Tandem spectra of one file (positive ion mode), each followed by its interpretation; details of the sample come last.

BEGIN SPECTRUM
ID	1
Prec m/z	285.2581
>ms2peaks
189.1636[100]
175.1489[94] C13H19+
149.1331[87] C11H17+
285.2587[82] C21H33+ precursor
95.0865[80] C7H11+
203.1798[75] C15H23+ (C6H10 lost)
109.1021[64] C8H13+
161.1330[60] C12H17+
107.0865[59] C8H11+
135.1177[59] C10H15+
133.1019[59] C10H13+
147.1172[54] C11H15+
121.1017[51] C9H13+
119.0857[47] C9H11+
229.1950[41]
105.0705[40] C8H9+
93.0705[40] C7H9+
163.1483[33] C12H19+
81.0706[33] C6H9+
123.1172[32] C9H15+
215.1792[27]
79.0555[18] C6H7+
177.1647[16] C13H21+
201.1647[16] C15H21+ (C6H12 lost)
145.1016[15] C11H13+
217.1951[14] C16H25+ (C5H8 lost)
176.1526[13]
190.1678[12]
END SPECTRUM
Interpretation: Composition C21H33+; not identified further. Likely class: Steroids and steroid derivatives. RT = 305 s.
Chance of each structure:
- 0.45 pregnanediol, CC(O)C1CCC2C3CCC4CC(O)CCC4(C)C3CCC12C as [M+H-2H2O]+
- 0.04 5alpha-pregnene-3beta-ol, C=CC1CCC2C3CCC4CC(O)CCC4(C)C3CCC12C as [M+H-H2O]+
- 0.51 not listed

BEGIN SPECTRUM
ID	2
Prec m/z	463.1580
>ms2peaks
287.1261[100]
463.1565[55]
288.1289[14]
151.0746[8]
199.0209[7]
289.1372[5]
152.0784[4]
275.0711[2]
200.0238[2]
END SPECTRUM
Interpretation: Neutral losses: C6H8O6 to 287.1261. RT = 226 s

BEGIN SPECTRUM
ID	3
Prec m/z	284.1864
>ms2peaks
85.0294[100] C4H5O2+
95.0855[28] C7H11+
144.1010[17]
239.1787[12]
123.0814[10] C8H11O+
93.0710[10] C7H9+
225.1109[9]
284.1839[8] C15H26NO4+ precursor
86.0318[8]
145.1011[8] C11H13+
183.1143[6]
197.1302[6]
203.1088[6]
212.1529[5]
131.0854[4] C10H11+
229.1182[4]
191.1057[4]
226.1164[4]
END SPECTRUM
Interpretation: Composition C15H26NO4+; not identified further. This scan alone may not settle the call. RT = 196 s

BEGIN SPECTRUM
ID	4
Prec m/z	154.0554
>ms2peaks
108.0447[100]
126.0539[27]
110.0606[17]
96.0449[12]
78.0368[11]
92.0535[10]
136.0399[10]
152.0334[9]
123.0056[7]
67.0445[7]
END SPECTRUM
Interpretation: No annotation. RT = 36 s

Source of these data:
Species: Homo sapiens
Acquired on: maXis
Method: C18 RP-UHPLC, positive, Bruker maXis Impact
Treatment: after probiotic supplement
Material: urine
Clinical group: pregnant
Data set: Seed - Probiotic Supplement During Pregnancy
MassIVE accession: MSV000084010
